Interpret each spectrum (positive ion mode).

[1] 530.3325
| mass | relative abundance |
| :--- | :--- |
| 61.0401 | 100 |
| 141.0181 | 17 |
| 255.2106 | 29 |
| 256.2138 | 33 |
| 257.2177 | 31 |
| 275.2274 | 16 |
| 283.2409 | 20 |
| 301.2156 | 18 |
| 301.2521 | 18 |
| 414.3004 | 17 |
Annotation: Best ion formula, uncertain: C27H48NO9+. Some main peaks are unassigned, so the spectrum may be mixed. tR 4.5 min.

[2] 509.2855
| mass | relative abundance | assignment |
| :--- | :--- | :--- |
| 61.0401 | 100 |  |
| 81.0699 | 4 | C6H9+ |
| 114.0662 | 10 |  |
| 145.1012 | 6 | C11H13+ |
| 147.1169 | 6 | C11H15+ |
| 159.1166 | 6 | C12H15+ |
| 161.1320 | 6 | C12H17+ |
| 255.2104 | 42 | C19H27+ |
| 273.2211 | 14 | C19H29O+ |
| 431.2422 | 18 | C25H35O6+ loss of CH6N2O2 |
Annotation: Likely formula C26H40N2O8 ([M+H]+, ion C26H41N2O8+). tR 4.5 min.

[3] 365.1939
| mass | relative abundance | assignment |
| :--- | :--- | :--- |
| 60.0811 | 7 |  |
| 81.0699 | 7 | C6H9+ |
| 85.0285 | 44 | C4H5O2+ |
| 93.0699 | 7 | C7H9+ |
| 119.0855 | 7 | C9H11+ |
| 133.1014 | 7 | C10H13+ |
| 161.1327 | 7 | C12H17+ |
| 185.1326 | 12 | C14H17+ |
| 261.1462 | 7 | C14H22NaO3+ |
| 365.1937 | 100 | C18H30NaO6+ precursor |
Annotation: Likely formula C18H30O6 ([M+Na]+, ion C18H30NaO6+). A better scan would help confirm this. tR 4.6 min.

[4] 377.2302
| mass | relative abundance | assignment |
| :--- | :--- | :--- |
| 61.0402 | 4 |  |
| 93.0697 | 6 | C7H9+ |
| 95.0857 | 4 | C7H11+ |
| 107.0858 | 4 | C8H11+ |
| 114.0654 | 3 |  |
| 123.0794 | 4 | C8H11O+ |
| 133.1010 | 6 | C10H13+ |
| 165.0912 | 49 | C10H13O2+ |
| 359.2195 | 40 |  |
| 377.2321 | 100 | C22H33O5+ precursor |
Annotation: Best ion formula, uncertain: C22H33O5+. A better scan would help confirm this. tR 4.7 min.

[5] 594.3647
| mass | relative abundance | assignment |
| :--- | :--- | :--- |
| 84.0444 | 12 | C4H6NO+ |
| 126.0549 | 46 | C6H8NO2+ |
| 138.0548 | 100 | C7H8NO2+ |
| 144.0655 | 15 | C6H10NO3+ |
| 168.0652 | 34 | C8H10NO3+ |
| 180.1017 | 94 | C10H14NO2+ |
| 186.0761 | 37 | C8H12NO4+ |
| 204.0866 | 80 | C8H14NO5+ |
| 301.1534 | 10 |  |
| 303.1697 | 62 |  |
Annotation: Best ion formula, uncertain: C32H52NO9+. A better scan would help confirm this. tR 4.7 min.
Chance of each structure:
  CC(=O)NC1C(OC2C=C3CC(O)CCC3(C)C3CCC4(C)C(C(C)CCC(=O)O)CCC4C23)OC(CO)C(O)C1O as [M+H]+: 0.28
  CC(=O)NC1C(OC2CCC3(C)C(C2)C(O)C(O)C2C4CCC(C(C)CCC(=O)O)C4(C)CCC23)OC(CO)C(O)C1O as [M+H-H2O]+: 0.07
  other: 0.65

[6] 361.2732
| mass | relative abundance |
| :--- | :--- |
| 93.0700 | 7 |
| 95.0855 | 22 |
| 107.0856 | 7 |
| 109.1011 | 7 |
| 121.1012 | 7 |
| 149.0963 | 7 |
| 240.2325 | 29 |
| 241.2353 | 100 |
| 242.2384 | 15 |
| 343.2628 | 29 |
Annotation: Best ion formula, uncertain: C23H37O3+. Some main peaks are unassigned, so the spectrum may be mixed. tR 4.8 min.

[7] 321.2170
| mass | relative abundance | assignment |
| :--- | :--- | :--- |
| 83.0855 | 4 | C6H11+ |
| 122.0963 | 42 | C8H12N+ |
| 126.0913 | 5 | C7H12NO+ |
| 164.1069 | 6 | C10H14NO+ |
| 196.1331 | 100 | C11H18NO2+ |
| 197.1364 | 5 |  |
| 247.1804 | 5 | C15H23N2O+ loss of C3H6O2 |
| 321.2157 | 12 | C18H29N2O3+ precursor |
Annotation: Likely formula C18H28N2O3 ([M+H]+, ion C18H29N2O3+). tR 4.8 min.

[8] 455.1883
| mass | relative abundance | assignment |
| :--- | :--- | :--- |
| 109.1012 | 7 | C8H13+ |
| 114.0663 | 7 |  |
| 121.1011 | 7 | C9H13+ |
| 141.0157 | 100 | C4H6NaO4+ |
| 199.0211 | 8 | C6H8NaO6+ |
| 279.1562 | 87 | C14H24NaO4+ |
| 299.0363 | 9 | C10H12NaO9+ |
| 317.0477 | 49 | C10H14NaO10+ |
| 437.1782 | 6 | C20H30NaO9+ loss of H2O |
| 455.1885 | 58 | C20H32NaO10+ precursor |
Annotation: Best ion formula, uncertain: C20H32NaO10+. tR 4.9 min.

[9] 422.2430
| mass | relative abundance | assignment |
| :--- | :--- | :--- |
| 130.0650 | 100 | C9H8N+ |
| 150.0914 | 6 | C9H12NO+ |
| 168.1020 | 45 | C9H14NO2+ |
| 180.1019 | 23 | C10H14NO2+ |
| 197.0811 | 5 |  |
| 275.1747 | 5 | C16H23N2O2+ |
| 293.1851 | 23 | C16H25N2O3+ |
Annotation: Likely formula C25H31N3O3 ([M+H]+, ion C25H32N3O3+). tR 4.9 min.

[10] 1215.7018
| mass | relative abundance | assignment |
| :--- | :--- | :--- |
| 148.0729 | 16 | C7H11NNaO+ |
| 202.0839 | 84 |  |
| 315.1666 | 100 |  |
| 327.1678 | 30 |  |
| 333.1634 | 4 |  |
| 619.3461 | 16 |  |
| 660.7266 | 4 |  |
| 735.8046 | 4 |  |
Annotation: Best ion formula, uncertain: C66H96N8NaO12+. tR 5.1 min.
Chance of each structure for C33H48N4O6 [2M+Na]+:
  Stercobilinogen, CCC1C(=O)NC(Cc2[nH]c(Cc3[nH]c(CC4NC(=O)C(C)C4CC)c(C)c3CCC(=O)O)c(CCC(=O)O)c2C)C1C: 0.30
  other: 0.70

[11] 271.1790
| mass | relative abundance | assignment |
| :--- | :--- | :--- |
| 90.0914 | 12 | C4H12NO+ |
| 95.0853 | 6 | C7H11+ |
| 130.0496 | 7 |  |
| 167.0729 | 13 | C12H9N+• |
| 182.0964 | 100 | C13H12N+ loss of C4H11NO |
| 183.1004 | 7 |  |
| 211.1079 | 20 |  |
Annotation: Likely Doxylamine, CN(C)CCOC(C)(c1ccccc1)c1ccccn1 or a close isomer (C17H22N2O, [M+H]+). tR 5.2 min.
Chance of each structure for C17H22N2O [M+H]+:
  Doxylamine, CN(C)CCOC(C)(c1ccccc1)c1ccccn1: 0.43
  other: 0.57

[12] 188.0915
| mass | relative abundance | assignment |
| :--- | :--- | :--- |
| 88.0215 | 27 |  |
| 100.0754 | 36 | C5H10NO+ loss of C3H4O3 |
| 114.0549 | 100 | C5H8NO2+ loss of C3H6O2 |
| 128.0706 | 63 | C6H10NO2+ loss of C2H4O2 |
| 128.1069 | 28 |  |
| 142.0862 | 32 | C7H12NO2+ loss of CH2O2 |
| 146.0812 | 48 | C6H12NO3+ loss of C2H2O |
| 147.0252 | 55 |  |
| 170.0814 | 35 | C8H12NO3+ loss of H2O |
| 188.0917 | 89 | C8H14NO4+ precursor |
Annotation: Likely formula C8H13NO4 ([M+H]+, ion C8H14NO4+). tR 5.4 min.

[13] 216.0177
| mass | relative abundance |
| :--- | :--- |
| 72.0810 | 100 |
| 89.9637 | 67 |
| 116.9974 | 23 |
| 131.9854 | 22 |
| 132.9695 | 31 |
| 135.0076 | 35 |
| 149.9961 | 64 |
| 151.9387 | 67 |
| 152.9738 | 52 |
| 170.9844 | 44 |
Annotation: Likely inorganic or metal-containing ion. tR 5.6 min.

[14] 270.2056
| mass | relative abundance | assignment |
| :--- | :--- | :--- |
| 55.0547 | 12 | C4H7+ |
| 86.0964 | 100 | C5H12N+ |
| 88.0394 | 4 | C3H6NO2+ |
| 90.0913 | 8 | C4H12NO+ |
| 97.1010 | 11 | C7H13+ |
| 146.1176 | 70 | C7H16NO2+ |
| 167.0722 | 5 |  |
| 182.0965 | 66 |  |
| 211.1078 | 14 |  |
| 270.2070 | 10 | C15H28NO3+ precursor |
Annotation: Best ion formula, uncertain: C15H28NO3+. tR 5.6 min.

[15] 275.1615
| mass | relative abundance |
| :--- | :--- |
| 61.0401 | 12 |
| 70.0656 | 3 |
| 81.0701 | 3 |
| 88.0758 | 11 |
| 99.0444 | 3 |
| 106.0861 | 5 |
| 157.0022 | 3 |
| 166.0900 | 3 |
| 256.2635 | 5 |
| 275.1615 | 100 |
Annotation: Low-mass fragments fit 106.0861 C4H12NO2+, 99.0444 C5H7O2+, 88.0758 C4H10NO+, 81.0701 C6H9+, 70.0656 C4H8N+. tR 5.6 min.

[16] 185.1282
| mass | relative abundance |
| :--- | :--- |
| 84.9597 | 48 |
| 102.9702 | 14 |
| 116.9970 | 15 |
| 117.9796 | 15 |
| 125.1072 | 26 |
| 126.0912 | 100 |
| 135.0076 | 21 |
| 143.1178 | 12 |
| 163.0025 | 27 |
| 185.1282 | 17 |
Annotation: Likely formula C9H16N2O2 ([M+H]+, ion C9H17N2O2+). tR 6.0 min.

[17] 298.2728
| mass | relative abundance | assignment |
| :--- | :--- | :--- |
| 61.0401 | 100 |  |
| 67.0545 | 31 | C5H7+ |
| 69.0702 | 47 | C5H9+ |
| 71.0858 | 37 | C5H11+ |
| 81.0701 | 48 | C6H9+ |
| 83.0855 | 30 | C6H11+ |
| 95.0853 | 48 | C7H11+ |
| 109.1010 | 47 | C8H13+ |
| 114.0659 | 48 |  |
| 263.2368 | 32 | C18H31O+ loss of H2O + NH3 |
Annotation: Composition C18H36NO2+; not identified further. tR 6.5 min.

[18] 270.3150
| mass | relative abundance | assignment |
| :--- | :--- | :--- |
| 57.0703 | 35 | C4H9+ |
| 71.0859 | 29 | C5H11+ |
| 85.1013 | 21 | C6H13+ |
| 86.0963 | 2 | C5H12N+ |
| 90.0913 | 5 |  |
| 130.0494 | 2 |  |
| 167.0727 | 5 |  |
| 182.0962 | 42 |  |
| 211.1079 | 5 |  |
| 270.3150 | 100 | C18H40N+ precursor |
Annotation: Composition C18H40N+; not identified further. tR 6.9 min.

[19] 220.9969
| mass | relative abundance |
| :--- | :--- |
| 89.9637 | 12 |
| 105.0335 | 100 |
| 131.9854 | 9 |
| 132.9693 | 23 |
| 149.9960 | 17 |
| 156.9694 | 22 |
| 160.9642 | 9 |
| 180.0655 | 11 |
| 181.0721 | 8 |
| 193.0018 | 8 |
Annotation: No confident match or formula. tR 6.9 min.

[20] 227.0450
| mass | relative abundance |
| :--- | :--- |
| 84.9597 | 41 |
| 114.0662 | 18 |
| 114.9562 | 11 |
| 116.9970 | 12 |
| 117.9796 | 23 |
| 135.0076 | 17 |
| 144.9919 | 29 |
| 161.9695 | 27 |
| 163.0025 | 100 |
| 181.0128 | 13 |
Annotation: No annotation. tR 6.9 min.

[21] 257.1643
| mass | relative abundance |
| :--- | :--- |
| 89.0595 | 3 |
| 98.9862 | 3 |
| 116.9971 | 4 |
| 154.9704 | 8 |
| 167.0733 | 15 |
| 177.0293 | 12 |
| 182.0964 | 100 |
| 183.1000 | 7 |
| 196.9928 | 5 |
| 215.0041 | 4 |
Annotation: Ranked ion formulas (unconfirmed): C16H21N2O+ (32% of fragment height). tR 6.9 min.

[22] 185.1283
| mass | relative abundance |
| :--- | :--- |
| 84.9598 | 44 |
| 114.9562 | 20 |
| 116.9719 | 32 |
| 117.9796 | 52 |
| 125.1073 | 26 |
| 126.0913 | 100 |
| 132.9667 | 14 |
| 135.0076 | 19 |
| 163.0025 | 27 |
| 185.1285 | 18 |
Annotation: Best ion formula, uncertain: C9H17N2O2+. Some main peaks are unassigned, so the spectrum may be mixed. tR 7.0 min.

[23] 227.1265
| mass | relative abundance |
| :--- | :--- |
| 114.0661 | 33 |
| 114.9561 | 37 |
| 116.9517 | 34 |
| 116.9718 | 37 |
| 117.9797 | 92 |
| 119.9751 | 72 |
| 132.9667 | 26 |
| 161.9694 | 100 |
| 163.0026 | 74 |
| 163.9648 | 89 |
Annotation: Low-mass fragments fit 114.0661 C4H8N3O+. tR 8.0 min.

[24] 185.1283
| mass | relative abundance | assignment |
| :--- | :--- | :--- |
| 114.9561 | 17 |  |
| 115.9640 | 12 |  |
| 116.9718 | 28 |  |
| 117.9797 | 49 |  |
| 121.9660 | 10 |  |
| 125.1073 | 27 | C7H13N2+ loss of C2H4O2 |
| 126.0913 | 100 | C7H12NO+ loss of C2H5NO |
| 132.9667 | 15 |  |
| 143.1178 | 13 | C7H15N2O+ loss of C2H2O |
| 185.1283 | 18 | C9H17N2O2+ precursor |
Annotation: Tentatively N-[3-(2-oxopyrrolidin-1-yl)propyl]acetamide, CC(=O)NCCCN1CCCC1=O (C9H16N2O2, [M+H]+). Class: Pyrrolidines. tR 9.2 min.
Chance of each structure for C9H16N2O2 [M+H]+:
  N-[3-(2-oxopyrrolidin-1-yl)propyl]acetamide, CC(=O)NCCCN1CCCC1=O: 0.69
  other: 0.31

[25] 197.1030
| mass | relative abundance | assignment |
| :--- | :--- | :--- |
| 80.9481 | 9 |  |
| 113.0821 | 7 | C4H9N4+ loss of C4H4O2 |
| 113.9637 | 8 |  |
| 114.0661 | 5 | C4H8N3O+ loss of C4H5NO |
| 121.0283 | 100 |  |
| 122.0317 | 19 |  |
| 137.0820 | 5 | C6H9N4+ loss of C2H4O2 |
| 152.0815 | 9 | C7H10N3O+ loss of CH3NO |
| 155.0924 | 13 | C6H11N4O+ loss of C2H2O |
| 179.0925 | 6 | C8H11N4O+ loss of H2O |
Annotation: Best ion formula, uncertain: C8H13N4O2+. tR 9.3 min.

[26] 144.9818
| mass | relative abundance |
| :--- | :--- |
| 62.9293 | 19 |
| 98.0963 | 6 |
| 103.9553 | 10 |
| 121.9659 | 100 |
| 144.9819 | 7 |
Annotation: Likely inorganic or metal-containing ion. tR 9.4 min.

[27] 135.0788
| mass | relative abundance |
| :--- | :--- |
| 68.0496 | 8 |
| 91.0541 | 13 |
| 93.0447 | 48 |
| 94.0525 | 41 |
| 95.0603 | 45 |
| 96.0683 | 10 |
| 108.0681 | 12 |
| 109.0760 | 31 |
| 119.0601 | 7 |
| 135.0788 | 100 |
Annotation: Neutral losses: HCN to 108.0681. Low-mass fragments fit 119.0601 C7H7N2+, 95.0603 C5H7N2+, 93.0447 C5H5N2+, 91.0541 C7H7+, 68.0496 C4H6N+. tR 9.5 min.

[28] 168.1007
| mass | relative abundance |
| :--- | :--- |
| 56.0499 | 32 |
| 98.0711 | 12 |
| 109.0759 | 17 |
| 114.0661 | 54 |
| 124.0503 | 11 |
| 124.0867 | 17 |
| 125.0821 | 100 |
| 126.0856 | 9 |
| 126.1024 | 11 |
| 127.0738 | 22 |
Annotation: Low-mass fragments fit 126.1024 C6H12N3+, 125.0821 C5H9N4+, 124.0867 C6H10N3+, 124.0503 C5H6N3O+, 114.0661 C4H8N3O+, 109.0759 C6H9N2+, 98.0711 C4H8N3+, 56.0499 C3H6N+. tR 9.6 min.

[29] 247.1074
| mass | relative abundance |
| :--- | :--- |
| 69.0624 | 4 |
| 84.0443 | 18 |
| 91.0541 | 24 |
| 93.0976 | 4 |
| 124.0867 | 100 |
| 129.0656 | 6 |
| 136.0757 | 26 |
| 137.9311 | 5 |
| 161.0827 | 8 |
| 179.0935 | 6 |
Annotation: Composition C13H15N2O3+; not identified further. Some main peaks are unassigned, so the spectrum may be mixed. tR 9.6 min.

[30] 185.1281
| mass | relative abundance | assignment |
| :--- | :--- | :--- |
| 98.0600 | 9 | C5H8NO+ loss of C4H9NO |
| 100.0756 | 7 | C5H10NO+ loss of C4H7NO |
| 114.9561 | 6 |  |
| 116.9717 | 11 |  |
| 117.9796 | 17 |  |
| 125.1072 | 26 | C7H13N2+ loss of C2H4O2 |
| 126.0912 | 100 | C7H12NO+ loss of C2H5NO |
| 143.1177 | 12 | C7H15N2O+ loss of C2H2O |
| 144.0651 | 5 |  |
| 185.1281 | 18 | C9H17N2O2+ precursor |
Annotation: Tentatively N-[3-(2-oxopyrrolidin-1-yl)propyl]acetamide, CC(=O)NCCCN1CCCC1=O (C9H16N2O2, [M+H]+). tR 9.7 min.
Chance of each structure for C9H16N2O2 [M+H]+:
  N-[3-(2-oxopyrrolidin-1-yl)propyl]acetamide, CC(=O)NCCCN1CCCC1=O: 0.68
  other: 0.32

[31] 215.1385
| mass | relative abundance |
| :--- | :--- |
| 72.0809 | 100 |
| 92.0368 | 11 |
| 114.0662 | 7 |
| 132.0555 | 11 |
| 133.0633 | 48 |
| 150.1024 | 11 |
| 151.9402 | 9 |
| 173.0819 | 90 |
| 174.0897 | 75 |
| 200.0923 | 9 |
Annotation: Best ion formula, uncertain: C10H19N2O3+. tR 9.7 min.

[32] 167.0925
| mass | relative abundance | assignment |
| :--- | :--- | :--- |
| 83.0604 | 12 | C4H7N2+ loss of C3H4N2O |
| 107.0602 | 7 | C6H7N2+ loss of CH4N2O |
| 114.0661 | 10 | C4H8N3O+ loss of C3H3N |
| 120.0807 | 12 |  |
| 122.0711 | 7 | C6H8N3+ loss of CH3NO |
| 123.0747 | 14 |  |
| 124.0505 | 11 | C5H6N3O+ loss of C2H5N |
| 124.0868 | 84 | C6H10N3+ loss of HNCO |
| 125.0821 | 100 | C5H9N4+ loss of C2H2O |
| 167.0914 | 11 | C7H11N4O+ precursor |
Annotation: Likely formula C7H10N4O ([M+H]+, ion C7H11N4O+). tR 9.9 min.
Chance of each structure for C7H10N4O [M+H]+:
  N-(2-amino-6-methylpyrimidin-4-yl)acetamide, CC(=O)Nc1cc(C)nc(N)n1: 0.29
  CC(=O)Nc1nc(C)nc(C)n1 (in silico): 0.05
  other: 0.66

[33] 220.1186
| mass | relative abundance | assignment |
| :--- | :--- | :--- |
| 84.0809 | 17 | C5H10N+ |
| 88.0391 | 16 |  |
| 90.0549 | 20 |  |
| 105.0333 | 100 | C7H5O+ |
| 107.0601 | 18 | C6H7N2+ |
| 114.0660 | 60 | C4H8N3O+ |
| 137.0819 | 17 | C6H9N4+ loss of C4H5NO |
| 149.0824 | 8 | C7H9N4+ loss of C3H5NO |
| 179.0933 | 29 | C8H11N4O+ loss of C2H3N |
| 220.1180 | 8 | C10H14N5O+ precursor |
Annotation: Best ion formula, uncertain: C10H14N5O+. This ion alone may not settle the call. tR 10.0 min.

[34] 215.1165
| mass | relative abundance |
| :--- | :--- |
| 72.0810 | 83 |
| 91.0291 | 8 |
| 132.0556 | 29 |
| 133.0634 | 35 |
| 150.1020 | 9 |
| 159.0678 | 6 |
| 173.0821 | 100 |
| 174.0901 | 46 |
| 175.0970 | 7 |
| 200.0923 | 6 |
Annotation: Low-mass fragments fit 91.0291 C5H3N2+, 72.0810 C4H10N+. tR 10.0 min.

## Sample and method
Species: Homo sapiens
Mass spectrometer: Q Exactive
Sample: clinical group: type 1 diabetes, overweight; material: urine; method: C18 RP-UHPLC, positive mode, Q Exactive
Dataset: IIN - Seed Urine Data
Keywords: Urine, Diabetes, Human
Repository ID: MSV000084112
